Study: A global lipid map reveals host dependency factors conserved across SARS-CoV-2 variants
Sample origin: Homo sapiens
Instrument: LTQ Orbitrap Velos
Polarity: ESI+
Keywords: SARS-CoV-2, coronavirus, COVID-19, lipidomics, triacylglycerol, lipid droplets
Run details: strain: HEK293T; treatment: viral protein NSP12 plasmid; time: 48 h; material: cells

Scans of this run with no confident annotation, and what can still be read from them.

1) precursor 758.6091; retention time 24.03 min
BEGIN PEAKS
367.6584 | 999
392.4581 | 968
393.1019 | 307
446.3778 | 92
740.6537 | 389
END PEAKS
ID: Tentative composition C43H85NO7P+. Much of the strong signal is not assigned to this ion.

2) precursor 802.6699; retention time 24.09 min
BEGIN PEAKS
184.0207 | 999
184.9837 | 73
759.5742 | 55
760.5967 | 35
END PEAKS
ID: Tentative composition C46H93NO7P+. A better scan would help confirm this.

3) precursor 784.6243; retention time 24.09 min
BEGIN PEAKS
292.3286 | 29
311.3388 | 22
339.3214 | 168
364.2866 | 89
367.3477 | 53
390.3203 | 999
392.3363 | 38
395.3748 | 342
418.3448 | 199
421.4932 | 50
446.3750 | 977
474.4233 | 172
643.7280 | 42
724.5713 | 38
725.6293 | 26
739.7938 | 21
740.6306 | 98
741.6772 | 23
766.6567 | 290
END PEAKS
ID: Tentative composition C45H87NO7P+.

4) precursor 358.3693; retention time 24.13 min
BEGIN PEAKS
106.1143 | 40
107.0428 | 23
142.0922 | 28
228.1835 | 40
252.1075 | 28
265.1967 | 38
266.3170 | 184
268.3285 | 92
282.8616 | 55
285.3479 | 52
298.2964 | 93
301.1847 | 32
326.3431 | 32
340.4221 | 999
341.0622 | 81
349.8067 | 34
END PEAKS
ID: Tentative composition C22H48NO2+. Much of the strong signal is not assigned to this ion.

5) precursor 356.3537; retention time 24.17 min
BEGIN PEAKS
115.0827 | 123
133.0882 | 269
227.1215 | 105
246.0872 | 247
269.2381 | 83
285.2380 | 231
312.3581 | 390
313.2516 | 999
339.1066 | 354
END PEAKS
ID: Tentative composition C22H46NO2+. Much of the strong signal is not assigned to this ion.

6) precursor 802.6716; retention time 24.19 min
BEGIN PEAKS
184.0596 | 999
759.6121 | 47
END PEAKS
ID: Tentative composition C46H93NO7P+. A better scan would help confirm this.

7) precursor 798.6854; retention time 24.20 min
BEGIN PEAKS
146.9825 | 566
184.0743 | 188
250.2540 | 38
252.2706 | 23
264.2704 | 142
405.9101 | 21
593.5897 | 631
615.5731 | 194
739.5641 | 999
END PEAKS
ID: Tentative composition C47H92NO8+. A better scan would help confirm this.

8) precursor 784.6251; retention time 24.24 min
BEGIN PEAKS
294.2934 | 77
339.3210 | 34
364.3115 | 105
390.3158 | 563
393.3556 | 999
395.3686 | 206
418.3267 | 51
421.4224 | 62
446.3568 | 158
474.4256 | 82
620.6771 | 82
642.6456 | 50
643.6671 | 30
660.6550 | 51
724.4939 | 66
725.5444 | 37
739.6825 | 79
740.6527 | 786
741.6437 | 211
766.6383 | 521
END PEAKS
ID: The ion is C45H87NO7P+. A better scan would help confirm this.
